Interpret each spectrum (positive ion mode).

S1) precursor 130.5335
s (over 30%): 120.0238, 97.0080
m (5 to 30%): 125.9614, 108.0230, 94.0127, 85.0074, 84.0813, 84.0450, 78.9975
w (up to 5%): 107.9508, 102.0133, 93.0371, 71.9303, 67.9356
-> Unknown. RT 576 s.

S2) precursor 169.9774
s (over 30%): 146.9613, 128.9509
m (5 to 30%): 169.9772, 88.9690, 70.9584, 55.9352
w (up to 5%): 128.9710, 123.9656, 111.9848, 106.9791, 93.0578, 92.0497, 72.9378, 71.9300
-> Reads as inorganic or metal-containing ion. Estimated probability 0.80. RT 568 s.

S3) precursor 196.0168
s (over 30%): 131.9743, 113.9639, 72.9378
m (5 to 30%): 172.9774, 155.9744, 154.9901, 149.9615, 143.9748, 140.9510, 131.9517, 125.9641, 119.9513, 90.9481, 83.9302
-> Reads as inorganic or metal-containing ion. Estimated probability 0.80. RT 572 s.

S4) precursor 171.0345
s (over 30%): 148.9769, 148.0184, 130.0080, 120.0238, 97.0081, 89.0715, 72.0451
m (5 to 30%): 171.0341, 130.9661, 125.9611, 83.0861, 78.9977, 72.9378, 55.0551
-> No annotation. RT 570 s.

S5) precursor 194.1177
s (over 30%): 194.1175 [C11H16NO2+ (precursor)], 135.0441 [C8H7O2+ (loss of C3H9N)]
m (5 to 30%): 170.9725, 141.9702, 111.9688, 107.0494 [C7H7O+ (loss of C4H9NO)], 58.0659 [C3H8N+]
w (up to 5%): 152.9950, 149.0598, 130.0168, 129.9790, 109.9588, 82.9338, 70.9425
-> Tentative composition C11H16NO2+. The call may need more than this one scan. Estimated probability 0.84. RT 571 s.
Candidates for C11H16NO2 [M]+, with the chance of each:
- (4-carboxyphenyl)methyl-trimethylazanium, C[N+](C)(C)Cc1ccc(C(=O)O)cc1: 41%
- (3-carboxyphenyl)methyl-trimethylazanium, C[N+](C)(C)Cc1cccc(C(=O)O)c1: 4%
- not listed: 55%

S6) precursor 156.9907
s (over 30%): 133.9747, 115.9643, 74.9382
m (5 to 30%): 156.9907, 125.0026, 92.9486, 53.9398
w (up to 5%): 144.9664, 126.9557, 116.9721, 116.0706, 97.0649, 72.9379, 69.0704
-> Reads as inorganic or metal-containing ion. Estimated probability 0.80. RT 573 s.

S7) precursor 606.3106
s (over 30%): 606.3100 [C33H44N5O4S+ (precursor)], 296.1423 [C19H20O3+•], 197.0742 [C9H13N2OS+], 171.0950 [C8H15N2S+], 140.0527 [C7H10NS+]
m (5 to 30%): 268.1474 [C18H20O2+•], 158.0632 [C7H12NOS+]
w (up to 5%): 372.8218, 249.0538, 184.0726 [C7H10N3O3+], 181.0789, 117.0696, 86.0972, 70.9958 [C3H3S+]
-> Likely CC(C)c1nc(CN(C)C(=O)NC(C(=O)NC(Cc2ccccc2)CC2OC(=O)NC2Cc2ccccc2)C(C)C)cs1 (C33H43N5O4S, [M+H]+). Estimated probability 0.74. RT 572 s.
Candidates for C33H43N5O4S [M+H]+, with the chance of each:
- CC(C)c1nc(CN(C)C(=O)NC(C(=O)NC(Cc2ccccc2)CC2OC(=O)NC2Cc2ccccc2)C(C)C)cs1: 74%
- not listed: 26%

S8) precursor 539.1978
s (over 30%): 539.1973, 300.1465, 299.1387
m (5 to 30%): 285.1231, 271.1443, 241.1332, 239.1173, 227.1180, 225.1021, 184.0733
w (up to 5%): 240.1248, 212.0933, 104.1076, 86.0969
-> Unassigned. RT 575 s.

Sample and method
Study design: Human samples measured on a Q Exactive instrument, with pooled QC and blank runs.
Sample: run type: pooled QC; method: Q Exactive
Study: data grenoble-08-06-2020-blabla
Tags: chu
